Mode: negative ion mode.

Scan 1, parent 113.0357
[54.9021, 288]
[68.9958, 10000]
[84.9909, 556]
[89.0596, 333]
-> Likely formula C4H6N2O2 ([M-H]-, ion C4H5N2O2-). Some main peaks are unassigned, so the spectrum may be mixed. The spectrum may be mixed. RT = 15.5 min CE 37.

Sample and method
Organism: Mus musculus
Acquired on: Thermo Q Exactive Plus Orbitrap
Preparation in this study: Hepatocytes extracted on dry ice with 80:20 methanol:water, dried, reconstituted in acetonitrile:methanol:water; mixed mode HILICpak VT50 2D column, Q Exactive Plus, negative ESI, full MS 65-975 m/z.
Material: primary hepatocytes
Time: 60 min after glutamine
Treatment: 5 mM glutamine resupply after glutamine-free medium
Genotype: GLS2 knockout
Sample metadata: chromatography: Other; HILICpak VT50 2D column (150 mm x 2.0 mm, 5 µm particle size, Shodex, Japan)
Project: GLS2KO vs WT mouse hepatocytes
